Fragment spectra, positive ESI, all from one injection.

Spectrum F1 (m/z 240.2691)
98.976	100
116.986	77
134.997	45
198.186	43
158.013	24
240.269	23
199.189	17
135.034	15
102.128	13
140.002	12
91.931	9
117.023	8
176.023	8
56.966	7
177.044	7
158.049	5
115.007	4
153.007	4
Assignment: Tentative composition C16H34N+. This spectrum alone may not be enough to confirm it. Some main peaks are unassigned, so the spectrum may be mixed. Retention time: 584 s.

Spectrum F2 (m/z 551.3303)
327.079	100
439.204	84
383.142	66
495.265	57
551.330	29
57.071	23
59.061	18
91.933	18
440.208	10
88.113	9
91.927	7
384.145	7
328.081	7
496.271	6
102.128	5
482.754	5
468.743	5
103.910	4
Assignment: Tentatively bis(2,4-ditert-butylphenyl) phenyl phosphate, CC(C)(C)c1ccc(OP(=O)(Oc2ccccc2)Oc2ccc(C(C)(C)C)cc2C(C)(C)C)c(C(C)(C)C)c1 (C34H47O4P, [M+H]+). (p = 0.68). Retention time: 566 s.
Peak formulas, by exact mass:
- 57.071 C4H9+
- 327.079 C18H16O4P+
- 383.142 C22H24O4P+ (C12H24 lost)
- 439.204 C26H32O4P+ (C8H16 lost)
- 495.265 C30H40O4P+ (C4H8 lost)
- 551.330 C34H48O4P+ (precursor)
Candidates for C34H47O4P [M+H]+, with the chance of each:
- bis(2,4-ditert-butylphenyl) phenyl phosphate, CC(C)(C)c1ccc(OP(=O)(Oc2ccccc2)Oc2ccc(C(C)(C)C)cc2C(C)(C)C)c(C(C)(C)C)c1, p=68%
- other, p=32%

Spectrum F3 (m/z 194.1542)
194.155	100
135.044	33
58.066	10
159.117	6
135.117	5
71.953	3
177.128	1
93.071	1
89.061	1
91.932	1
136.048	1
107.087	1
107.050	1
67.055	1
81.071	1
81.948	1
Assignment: Ion C12H20NO+, likely [M+H]+ of C12H19NO; structure open. Retention time: 555 s.

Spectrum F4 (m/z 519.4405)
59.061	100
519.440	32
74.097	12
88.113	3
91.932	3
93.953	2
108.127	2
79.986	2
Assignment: Tentative composition C28H59N2O6+. Another ion of the same compound would help confirm this. (p = 0.65). Retention time: 588 s.
Peak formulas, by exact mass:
- 59.061 C2H7N2+
- 74.097 C4H12N+
- 519.440 C28H59N2O6+ (precursor)

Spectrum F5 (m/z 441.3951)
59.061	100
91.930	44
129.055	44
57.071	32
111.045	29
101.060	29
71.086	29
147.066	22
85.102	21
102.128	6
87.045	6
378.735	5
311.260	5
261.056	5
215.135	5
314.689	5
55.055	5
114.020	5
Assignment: Ion C27H53O4+, likely [M+H]+ of C27H52O4; structure open. (p = 0.88). Retention time: 586 s.
Peak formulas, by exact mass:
- 55.055 C4H7+
- 57.071 C4H9+
- 71.086 C5H11+
- 85.102 C6H13+
- 87.045 C4H7O2+
- 101.060 C5H9O2+
- 111.045 C6H7O2+
- 129.055 C6H9O3+
- 147.066 C6H11O4+
- 311.260 C19H35O3+ (C8H18O lost)
Candidates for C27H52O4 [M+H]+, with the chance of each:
- CCCCCCCCCCCCCOC(=O)CCCCC(=O)OCCCCCCCC (in silico), p=14%
- other, p=86%

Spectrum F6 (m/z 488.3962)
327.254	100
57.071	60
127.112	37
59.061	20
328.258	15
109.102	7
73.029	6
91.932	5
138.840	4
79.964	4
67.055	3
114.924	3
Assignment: Tentative composition C27H54NO6+. Retention time: 565 s.
Peak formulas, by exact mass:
- 57.071 C4H9+
- 73.029 C3H5O2+
- 109.102 C8H13+
- 127.112 C8H15O+
- 327.254 C19H35O4+ (C8H19NO2 lost)

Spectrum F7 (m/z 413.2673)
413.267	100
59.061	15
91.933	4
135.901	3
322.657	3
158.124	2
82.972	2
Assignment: Ion formula C24H38NaO4+; adduct and structure open. This scan alone may not settle the call. Retention time: 563 s.

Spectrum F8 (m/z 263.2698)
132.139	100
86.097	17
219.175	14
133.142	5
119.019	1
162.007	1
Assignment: Tentative composition C14H35N2O2+. (p = 0.78). Retention time: 569 s.
Peak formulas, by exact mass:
- 86.097 C5H12N+ (C9H23NO2 lost)
- 132.139 C7H18NO+ (C7H17NO lost)

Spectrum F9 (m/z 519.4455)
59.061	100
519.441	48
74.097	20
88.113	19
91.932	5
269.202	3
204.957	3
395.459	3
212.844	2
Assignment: By mass alone: 88.113 C5H14N+, 74.097 C4H12N+, 59.061 C2H7N2+. Formula: undetermined. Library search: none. Retention time: 568 s.

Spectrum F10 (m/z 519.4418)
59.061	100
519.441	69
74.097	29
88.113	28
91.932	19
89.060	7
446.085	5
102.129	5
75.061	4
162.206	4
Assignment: Ion formula C31H60NaO4+; adduct and structure open. Another ion of the same compound would help confirm this. Some main peaks are unassigned, so the spectrum may be mixed. Retention time: 558 s.

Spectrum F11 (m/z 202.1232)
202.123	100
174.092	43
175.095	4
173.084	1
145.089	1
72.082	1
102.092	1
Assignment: Tentatively 6-ethoxy-2,4-dimethylquinoline, CCOc1ccc2nc(C)cc(C)c2c1 (C13H15NO, [M+H]+). (p = 0.66). Retention time: 571 s.
Peak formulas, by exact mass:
- 174.092 C11H12NO+ (C2H4 lost)
- 202.123 C13H16NO+ (precursor)
Candidates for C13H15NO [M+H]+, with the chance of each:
- 6-ethoxy-2,4-dimethylquinoline, CCOc1ccc2nc(C)cc(C)c2c1, p=66%
- other, p=34%

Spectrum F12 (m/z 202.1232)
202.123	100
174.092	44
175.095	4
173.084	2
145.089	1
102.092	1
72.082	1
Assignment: Tentatively 6-ethoxy-2,4-dimethylquinoline, CCOc1ccc2nc(C)cc(C)c2c1 (C13H15NO, [M+H]+). (p = 0.66). Retention time: 589 s.
Peak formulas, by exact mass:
- 174.092 C11H12NO+ (C2H4 lost)
- 202.123 C13H16NO+ (precursor)
Candidates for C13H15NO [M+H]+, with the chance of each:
- 6-ethoxy-2,4-dimethylquinoline, CCOc1ccc2nc(C)cc(C)c2c1, p=66%
- other, p=34%

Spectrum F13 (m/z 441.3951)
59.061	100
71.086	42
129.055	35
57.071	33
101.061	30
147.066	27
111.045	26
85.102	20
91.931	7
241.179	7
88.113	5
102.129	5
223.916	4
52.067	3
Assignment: Ion C27H53O4+, likely [M+H]+ of C27H52O4; structure open. (p = 0.90). Retention time: 568 s.
Peak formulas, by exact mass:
- 57.071 C4H9+
- 71.086 C5H11+
- 85.102 C6H13+
- 101.061 C5H9O2+
- 111.045 C6H7O2+
- 129.055 C6H9O3+
- 147.066 C6H11O4+
- 241.179 C14H25O3+
Candidates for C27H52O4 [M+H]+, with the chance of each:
- CCCCCCCCCCCCCOC(=O)CCCCC(=O)OCCCCCCCC (in silico), p=14%
- other, p=86%

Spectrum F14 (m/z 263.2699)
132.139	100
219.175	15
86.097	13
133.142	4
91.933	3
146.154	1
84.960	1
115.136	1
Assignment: Tentative composition C14H35N2O2+. (p = 0.78). Retention time: 560 s.
Peak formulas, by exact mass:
- 86.097 C5H12N+ (C9H23NO2 lost)
- 132.139 C7H18NO+ (C7H17NO lost)

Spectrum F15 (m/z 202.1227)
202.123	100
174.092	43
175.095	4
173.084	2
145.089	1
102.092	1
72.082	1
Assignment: Tentatively 6-ethoxy-2,4-dimethylquinoline, CCOc1ccc2nc(C)cc(C)c2c1 (C13H15NO, [M+H]+). (p = 0.66). Retention time: 553 s.
Peak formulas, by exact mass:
- 174.092 C11H12NO+ (C2H4 lost)
- 202.123 C13H16NO+ (precursor)
Candidates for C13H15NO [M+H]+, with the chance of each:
- 6-ethoxy-2,4-dimethylquinoline, CCOc1ccc2nc(C)cc(C)c2c1, p=66%
- other, p=34%

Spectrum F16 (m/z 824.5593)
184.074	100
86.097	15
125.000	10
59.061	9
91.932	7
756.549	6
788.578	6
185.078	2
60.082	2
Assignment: A weak lead: PC 36:2, C44H84NO8P, [M+K]+. Another ion of the same compound would help confirm this. (p = 0.64). Retention time: 568 s.
Peak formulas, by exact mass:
- 86.097 C5H12N+

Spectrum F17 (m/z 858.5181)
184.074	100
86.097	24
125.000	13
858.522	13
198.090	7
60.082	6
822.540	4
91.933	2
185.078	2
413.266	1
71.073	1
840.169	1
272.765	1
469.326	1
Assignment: By mass alone: 86.097 C5H12N+, 60.082 C3H10N+. Formula: undetermined. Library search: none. Retention time: 552 s.

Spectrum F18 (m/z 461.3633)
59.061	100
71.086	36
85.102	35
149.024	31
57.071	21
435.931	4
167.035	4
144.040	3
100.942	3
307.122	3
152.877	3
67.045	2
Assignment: Ion C29H49O4+, likely [M+H]+ of C29H48O4; structure open. (p = 0.84). Retention time: 575 s.
Peak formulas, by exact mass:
- 57.071 C4H9+
- 71.086 C5H11+
- 85.102 C6H13+
- 149.024 C8H5O3+
Candidates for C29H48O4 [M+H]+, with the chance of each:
- CC(C)CCCCCCCCOC(=O)c1ccccc1C(=O)OCCCCCCCC(C)C, p=10%
- 1-O-decyl 2-O-undecyl benzene-1,2-dicarboxylate, CCCCCCCCCCCOC(=O)c1ccccc1C(=O)OCCCCCCCCCC, p=8%
- CC(C)CCCCCCCCCCOC(=O)c1ccccc1C(=O)OCCCCCC(C)C, p=5%
- 1-O-decyl 2-O-(9-methyldecyl) benzene-1,2-dicarboxylate, CCCCCCCCCCOC(=O)c1ccccc1C(=O)OCCCCCCCCC(C)C, p=4%
- 2-O-(8-methylnonyl) 1-O-undecyl benzene-1,2-dicarboxylate, CCCCCCCCCCCOC(=O)c1ccccc1C(=O)OCCCCCCCC(C)C, p=3%
- other, p=70%

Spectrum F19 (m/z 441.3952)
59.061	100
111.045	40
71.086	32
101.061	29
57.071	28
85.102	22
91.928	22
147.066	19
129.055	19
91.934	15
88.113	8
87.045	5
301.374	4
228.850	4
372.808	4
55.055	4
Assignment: Ion C27H53O4+, likely [M+H]+ of C27H52O4; structure open. (p = 0.89). Retention time: 577 s.
Peak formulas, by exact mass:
- 57.071 C4H9+
- 71.086 C5H11+
- 85.102 C6H13+
- 87.045 C4H7O2+
- 101.061 C5H9O2+
- 111.045 C6H7O2+
- 129.055 C6H9O3+
- 147.066 C6H11O4+
Candidates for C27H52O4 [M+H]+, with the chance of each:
- CCCCCCCCCCCCCOC(=O)CCCCC(=O)OCCCCCCCC (in silico), p=14%
- other, p=86%

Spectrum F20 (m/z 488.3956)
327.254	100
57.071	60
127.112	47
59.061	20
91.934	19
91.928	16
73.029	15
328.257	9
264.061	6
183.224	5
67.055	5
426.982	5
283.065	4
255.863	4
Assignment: Tentative composition C27H54NO6+. Retention time: 574 s.
Peak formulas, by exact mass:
- 57.071 C4H9+
- 67.055 C5H7+
- 73.029 C3H5O2+
- 127.112 C8H15O+
- 327.254 C19H35O4+ (C8H19NO2 lost)

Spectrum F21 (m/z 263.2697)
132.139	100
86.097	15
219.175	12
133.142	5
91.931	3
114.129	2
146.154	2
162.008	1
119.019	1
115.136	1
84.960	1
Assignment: Tentative composition C14H35N2O2+. (p = 0.78). Retention time: 591 s.
Peak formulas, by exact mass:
- 86.097 C5H12N+ (C9H23NO2 lost)
- 132.139 C7H18NO+ (C7H17NO lost)

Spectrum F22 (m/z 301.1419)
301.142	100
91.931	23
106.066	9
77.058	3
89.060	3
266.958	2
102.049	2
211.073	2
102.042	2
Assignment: By mass alone: 106.066 C7H8N+, 89.060 C4H9O2+. Formula: undetermined. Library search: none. Retention time: 572 s.

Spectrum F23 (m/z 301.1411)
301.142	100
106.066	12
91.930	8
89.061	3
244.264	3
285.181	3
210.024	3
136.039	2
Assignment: By mass alone: 106.066 C7H8N+, 89.061 C4H9O2+. Formula: undetermined. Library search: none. Retention time: 553 s.

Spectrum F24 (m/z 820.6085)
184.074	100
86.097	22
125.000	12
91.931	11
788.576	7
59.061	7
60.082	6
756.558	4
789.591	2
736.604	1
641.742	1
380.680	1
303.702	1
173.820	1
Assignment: By mass alone: 86.097 C5H12N+, 60.082 C3H10N+, 59.061 C2H7N2+. Formula: undetermined. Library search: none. Retention time: 567 s.

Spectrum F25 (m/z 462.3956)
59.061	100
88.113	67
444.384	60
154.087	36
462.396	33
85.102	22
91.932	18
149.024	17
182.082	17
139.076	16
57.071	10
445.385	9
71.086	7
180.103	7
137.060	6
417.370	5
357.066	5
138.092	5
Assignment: Tentative composition C29H52NO3+. This scan alone may not settle the call. (p = 0.89). Retention time: 567 s.
Peak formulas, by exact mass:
- 57.071 C4H9+
- 71.086 C5H11+
- 85.102 C6H13+
- 88.113 C5H14N+
- 137.060 C8H9O2+
- 138.092 C8H12NO+
- 139.076 C8H11O2+
- 149.024 C8H5O3+
- 154.087 C8H12NO2+
- 180.103 C10H14NO2+
- 182.082 C9H12NO3+
- 444.384 C29H50NO2+ (H2O lost)
- 462.396 C29H52NO3+ (precursor)

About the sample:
Species: Homo sapiens
MS platform: Q-Exactive
Preparation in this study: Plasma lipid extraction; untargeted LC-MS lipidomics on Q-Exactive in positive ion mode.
Clinical group: early-stage lung cancer
Material: plasma
Method: positive mode LC-MS, Q-Exactive
Title: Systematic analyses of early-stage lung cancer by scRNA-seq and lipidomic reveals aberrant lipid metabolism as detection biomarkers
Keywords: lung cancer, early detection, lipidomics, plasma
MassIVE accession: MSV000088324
